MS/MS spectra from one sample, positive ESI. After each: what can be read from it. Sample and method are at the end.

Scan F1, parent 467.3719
95.0842 = 4
133.1044 = 4
149.1403 = 4
223.1353 = 6
271.2336 = 4
279.2275 = 4
281.2048 = 4
291.2397 = 7
333.2724 = 7
371.3290 = 6
389.3408 = 7 [C26H45O2+]
389.3548 = 5
395.3232 = 5
403.3560 = 16 [C27H47O2+]
407.1682 = 4
413.3439 = 27 [C28H45O2+]
414.3160 = 12
431.3524 = 60 [C28H47O3+]
432.3188 = 6
449.3634 = 46 [C28H49O4+]
450.3317 = 5
467.3716 = 100 [C28H51O5+ precursor]
What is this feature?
Ion formula probably C28H51O5+. (p = 0.84). Retention 1.2 min.

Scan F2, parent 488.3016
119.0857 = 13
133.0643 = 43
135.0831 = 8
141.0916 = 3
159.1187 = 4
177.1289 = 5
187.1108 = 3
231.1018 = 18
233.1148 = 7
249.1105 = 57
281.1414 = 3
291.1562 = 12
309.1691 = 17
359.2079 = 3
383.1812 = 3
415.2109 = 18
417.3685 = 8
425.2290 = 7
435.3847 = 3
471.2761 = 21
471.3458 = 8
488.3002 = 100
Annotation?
Losses from the precursor: NH3 to 471.2761. Fragments with one fitting formula: 141.0916 C8H13O2+, 119.0857 C9H11+. Retention 1.2 min.

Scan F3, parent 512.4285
89.0618 = 5
100.1139 = 4
104.1069 = 7 [C5H14NO+]
133.0846 = 11
177.1076 = 5
184.0735 = 20 [C9H12O4+•]
315.2747 = 6
327.2029 = 44
329.2804 = 4
331.2670 = 5
417.3711 = 16 [C28H49O2+]
423.3646 = 14 [C30H47O+]
431.3881 = 29 [C29H51O2+]
441.3731 = 41 [C30H49O2+]
449.3604 = 6 [C28H49O4+]
459.3778 = 51
467.3792 = 10
477.3303 = 6
477.3965 = 100 [C30H53O4+]
494.3211 = 15
494.4054 = 7
495.4001 = 86
Best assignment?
Ion formula probably C30H58NO5+. Another ion of the same compound would help confirm this. (p = 0.56). Retention 1.2 min.

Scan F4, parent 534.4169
88.1153 = 4
121.1032 = 4
263.2043 = 6
309.1758 = 4
337.1814 = 4
361.2587 = 6
365.2366 = 4
365.2533 = 5
367.2634 = 5
381.2672 = 5
383.2862 = 4
385.2737 = 9
401.2667 = 10
417.2960 = 9
453.3741 = 4 [C31H49O2+]
463.3566 = 30 [C32H47O2+]
481.3691 = 20 [C32H49O3+]
483.2366 = 4
499.3789 = 100 [C32H51O4+]
517.1921 = 8
517.3864 = 44 [C32H53O5+]
526.3472 = 16
Identity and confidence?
Ion formula probably C32H56NO5+. This scan alone may not settle the call. (p = 0.72). Retention 1.2 min.

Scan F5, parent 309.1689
69.0385 = 5
99.0449 = 4 [C5H7O2+]
105.0695 = 8 [C8H9+]
113.0000 = 5
117.0673 = 5
131.0858 = 10 [C10H11+]
133.0648 = 100 [C9H9O+]
141.0938 = 5
151.1012 = 9
159.0823 = 6
159.1175 = 17 [C12H15+]
184.0697 = 5
187.1086 = 8
193.1286 = 6
226.1532 = 7
231.1013 = 68 [C14H15O3+]
249.1160 = 43
267.1440 = 6
291.2315 = 8
291.2753 = 6
292.2569 = 24
309.1658 = 32
Identity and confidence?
Ion formula probably C17H25O5+. This scan alone may not settle the call. (p = 0.72). Retention 1.3 min.

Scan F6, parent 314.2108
91.0577 = 4
119.0852 = 100 [C9H11+]
161.0969 = 3
191.1055 = 4
249.1647 = 12 [C19H21+]
261.1629 = 8 [C20H21+]
279.1736 = 19 [C20H23O+]
279.2290 = 6
297.2451 = 7
314.2114 = 20 [C20H28NO2+ precursor]
Annotation?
Ion C20H28NO2+, likely [M+NH4]+ of C20H24O2; structure open. (p = 0.79). Retention 1.3 min.

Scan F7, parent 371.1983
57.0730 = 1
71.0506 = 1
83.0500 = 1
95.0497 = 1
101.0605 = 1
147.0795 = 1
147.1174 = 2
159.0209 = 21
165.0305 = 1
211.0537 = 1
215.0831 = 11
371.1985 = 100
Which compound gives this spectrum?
Likely metal adduct ion. (p = 0.51). Retention 1.3 min.

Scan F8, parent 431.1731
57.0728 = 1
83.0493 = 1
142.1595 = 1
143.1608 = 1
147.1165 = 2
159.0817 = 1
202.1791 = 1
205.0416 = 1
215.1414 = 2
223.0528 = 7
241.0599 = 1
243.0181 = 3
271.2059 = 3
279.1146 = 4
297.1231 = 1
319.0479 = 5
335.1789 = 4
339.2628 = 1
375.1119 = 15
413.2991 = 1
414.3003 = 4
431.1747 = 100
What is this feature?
Losses from the precursor: C4H8 to 375.1119. Fragments with one fitting formula: 147.1165 C11H15+, 142.1595 C9H20N+. Retention 1.3 min.

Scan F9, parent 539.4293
104.1080 = 7
319.1923 = 4
343.2647 = 4
375.3650 = 5 [C26H47O+]
379.2878 = 4
391.3567 = 12 [C26H47O2+]
393.3701 = 4
405.3726 = 5 [C27H49O2+]
455.1845 = 6
457.4023 = 4
467.3900 = 7 [C32H51O2+]
468.3999 = 4
485.3960 = 8
486.4011 = 7
502.3329 = 10
503.4076 = 32 [C32H55O4+]
504.4112 = 18
509.7787 = 3
521.4197 = 100 [C32H57O5+]
522.4237 = 11
539.4308 = 57 [C32H59O6+ precursor]
What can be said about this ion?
Ion formula probably C32H59O6+. This scan alone may not settle the call. (p = 0.60). Retention 1.4 min.

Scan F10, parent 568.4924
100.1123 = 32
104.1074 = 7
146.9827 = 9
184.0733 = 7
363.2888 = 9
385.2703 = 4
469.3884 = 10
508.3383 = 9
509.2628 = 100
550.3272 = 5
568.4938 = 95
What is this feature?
Fragments with one fitting formula: 104.1074 C5H14NO+, 100.1123 C6H14N+. Retention 1.4 min.

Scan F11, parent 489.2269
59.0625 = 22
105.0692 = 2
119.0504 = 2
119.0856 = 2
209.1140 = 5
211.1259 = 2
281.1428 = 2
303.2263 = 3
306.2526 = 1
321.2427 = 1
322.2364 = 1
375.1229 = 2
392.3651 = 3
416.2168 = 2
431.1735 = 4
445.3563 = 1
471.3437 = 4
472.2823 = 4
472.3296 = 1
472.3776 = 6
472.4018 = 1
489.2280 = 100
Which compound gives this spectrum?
Fragments with one fitting formula: 119.0856 C9H11+, 105.0692 C8H9+. Retention 1.4 min.

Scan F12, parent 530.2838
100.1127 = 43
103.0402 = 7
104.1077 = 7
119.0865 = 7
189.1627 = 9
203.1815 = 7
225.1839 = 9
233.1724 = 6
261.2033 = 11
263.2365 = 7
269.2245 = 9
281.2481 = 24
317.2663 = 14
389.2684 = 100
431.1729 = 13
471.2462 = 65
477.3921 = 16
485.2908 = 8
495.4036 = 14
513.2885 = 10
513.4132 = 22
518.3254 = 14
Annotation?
Fragments with one fitting formula: 119.0865 C9H11+, 104.1077 C5H14NO+, 100.1127 C6H14N+. Retention 1.4 min.

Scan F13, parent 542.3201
104.1076 = 4 [C5H14NO+]
146.9816 = 2 [C2H5NaO4P+]
337.2715 = 2 [C19H38NaO3+]
483.2462 = 43 [C23H41NaO7P+]
542.3205 = 100 [C26H50NNaO7P+ precursor]
What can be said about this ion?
Ion C26H50NNaO7P+, likely [M+Na]+ of C26H50NO7P; structure open. Likely class: Glycerophospholipids. (p = 0.96). Retention 1.4 min.

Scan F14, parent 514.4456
83.0863 = 4
100.1130 = 42
119.0864 = 18 [C9H11+]
135.0790 = 4
281.1396 = 4
291.2313 = 7
309.2422 = 3
328.2057 = 4
329.2109 = 4
349.3466 = 4 [C24H45O+]
367.3556 = 11 [C24H47O2+]
397.3453 = 7 [C28H45O+]
415.2112 = 37
415.3567 = 33 [C28H47O2+]
433.3683 = 49 [C28H49O3+]
443.3792 = 10
451.3805 = 11 [C28H51O4+]
461.3954 = 5
469.3868 = 98 [C28H53O5+]
479.4050 = 4
497.4135 = 7
514.4420 = 100 [C30H60NO5+ precursor]
Annotation?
Ion formula probably C30H60NO5+. (p = 0.70). Retention 1.5 min.

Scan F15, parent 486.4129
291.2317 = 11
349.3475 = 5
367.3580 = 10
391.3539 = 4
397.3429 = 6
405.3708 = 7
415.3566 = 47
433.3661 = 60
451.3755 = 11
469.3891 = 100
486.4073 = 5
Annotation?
Losses from the precursor: NH3 to 469.3891, H2O + NH3 to 451.3755. Tentative formulas, best first: C28H56NO5+ 0.77. The first would be C28H52O5 as [M+NH4]+. If C28H56NO5+: assigned ions: 469.3891 C28H53O5+, 433.3661 C28H49O3+, 415.3566 C28H47O2+, 405.3708 C27H49O2+, 367.3580 C24H47O2+, 349.3475 C24H45O+. Retention 1.5 min.

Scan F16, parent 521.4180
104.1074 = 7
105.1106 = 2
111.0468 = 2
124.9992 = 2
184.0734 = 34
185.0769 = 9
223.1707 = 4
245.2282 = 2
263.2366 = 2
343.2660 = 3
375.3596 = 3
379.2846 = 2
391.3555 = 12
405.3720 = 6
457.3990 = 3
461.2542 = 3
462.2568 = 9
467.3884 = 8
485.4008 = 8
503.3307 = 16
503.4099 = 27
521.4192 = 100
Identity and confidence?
Losses from the precursor: H2O to 503.4099, 3 H2O to 467.3884. Fragments with one fitting formula: 104.1074 C5H14NO+. Often a marker: 104.1074 (choline); isomers are possible. Retention 1.5 min.

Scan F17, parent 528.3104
59.0634 = 2
62.0604 = 1 [C2H8NO+]
104.1074 = 1 [C5H14NO+]
159.1135 = 1
184.0744 = 2 [C5H15NO4P+]
195.1377 = 1 [C12H19O2+]
231.1549 = 1
339.2959 = 1
356.2954 = 3 [C24H38NO+]
387.2911 = 23 [C25H39O3+]
415.2018 = 1 [C24H32O4P+]
433.3576 = 1
469.2804 = 2
475.3761 = 2
493.3759 = 2
510.2671 = 2
510.2897 = 2
510.3064 = 5
511.3059 = 2
511.3894 = 2
526.6143 = 1
528.3088 = 100 [C27H47NO7P+ precursor]
Identity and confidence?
Ion formula probably C27H47NO7P+. This scan alone may not settle the call. (p = 0.86). Retention 1.5 min.

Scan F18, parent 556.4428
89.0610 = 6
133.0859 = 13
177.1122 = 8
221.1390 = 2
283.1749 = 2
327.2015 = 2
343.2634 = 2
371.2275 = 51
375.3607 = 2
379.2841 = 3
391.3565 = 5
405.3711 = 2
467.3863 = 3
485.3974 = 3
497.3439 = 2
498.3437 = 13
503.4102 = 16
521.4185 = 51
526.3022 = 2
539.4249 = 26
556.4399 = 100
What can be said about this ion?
[M+NH4]+ of C28H58O9; a weak lead is Octaethylene glycol monododecyl ether, CCCCCCCCCCCCOCCOCCOCCOCCOCCOCCOCCOCCO or something close to it. Retention 1.5 min.

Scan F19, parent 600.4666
89.0615 = 4
133.0858 = 11 [C6H13O3+]
177.1120 = 7 [C8H17O4+]
221.1387 = 2 [C10H21O5+]
327.2029 = 2
371.2286 = 3 [C16H35O9+]
415.2531 = 43 [C18H39O10+]
459.2473 = 2
518.3214 = 4
583.4393 = 7 [C30H63O10+]
600.4658 = 100 [C30H66NO10+ precursor]
What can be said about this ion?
[M+NH4]+ of C30H62O10; a weak lead is Polidocanol, CCCCCCCCCCCCOCCOCCOCCOCCOCCOCCOCCOCCOCCO or something close to it. Likely class: Organooxygen compounds. (p = 0.66). Retention 1.5 min.
Candidates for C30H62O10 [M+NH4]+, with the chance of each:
- Polidocanol, CCCCCCCCCCCCOCCOCCOCCOCCOCCOCCOCCOCCOCCO 66%
- CCCCCCCCCCC(C)OCCOCCOCCOCCOCCOCCOCCOCCOCCO (in silico) 3%
- not listed 31%

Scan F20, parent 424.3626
89.0606 = 16
133.0860 = 25
177.1125 = 8
195.1229 = 3
239.1493 = 100 [C10H23O6+]
407.3378 = 52 [C22H47O6+]
424.3637 = 81 [C22H50NO6+ precursor]
What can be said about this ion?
Likely Laureth-5, CCCCCCCCCCCCOCCOCCOCCOCCOCCO or a close isomer (C22H46O6, [M+NH4]+). Likely class: Organooxygen compounds. (p = 0.78). Retention 1.7 min.
Candidates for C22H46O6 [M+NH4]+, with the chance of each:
- Laureth-5, CCCCCCCCCCCCOCCOCCOCCOCCOCCO 78%
- CCCCCCCCCCC(C)OCCOCCOCCOCCOCCO 4%
- not listed 18%

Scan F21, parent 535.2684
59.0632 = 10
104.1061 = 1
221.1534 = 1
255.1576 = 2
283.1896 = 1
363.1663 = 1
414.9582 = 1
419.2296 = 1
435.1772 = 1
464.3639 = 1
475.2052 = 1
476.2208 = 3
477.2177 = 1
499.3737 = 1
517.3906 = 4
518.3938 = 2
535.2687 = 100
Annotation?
Ion formula probably C30H40NaO7+. This scan alone may not settle the call. Retention 1.7 min.

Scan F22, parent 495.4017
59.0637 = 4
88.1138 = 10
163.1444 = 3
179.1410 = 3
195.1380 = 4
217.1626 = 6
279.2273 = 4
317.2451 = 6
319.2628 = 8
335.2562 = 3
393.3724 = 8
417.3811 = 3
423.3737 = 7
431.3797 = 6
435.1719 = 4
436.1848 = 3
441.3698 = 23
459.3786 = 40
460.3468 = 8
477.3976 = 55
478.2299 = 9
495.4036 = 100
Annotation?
Ion formula probably C30H55O5+. This scan alone may not settle the call. Retention 1.7 min.

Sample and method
Organism or sample type: Homo sapiens
Study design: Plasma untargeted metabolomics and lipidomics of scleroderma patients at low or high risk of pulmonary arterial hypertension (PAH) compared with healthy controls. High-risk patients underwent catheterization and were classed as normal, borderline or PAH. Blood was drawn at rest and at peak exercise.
Clinical group: healthy control
Material: plasma
Treatment: rest
Method: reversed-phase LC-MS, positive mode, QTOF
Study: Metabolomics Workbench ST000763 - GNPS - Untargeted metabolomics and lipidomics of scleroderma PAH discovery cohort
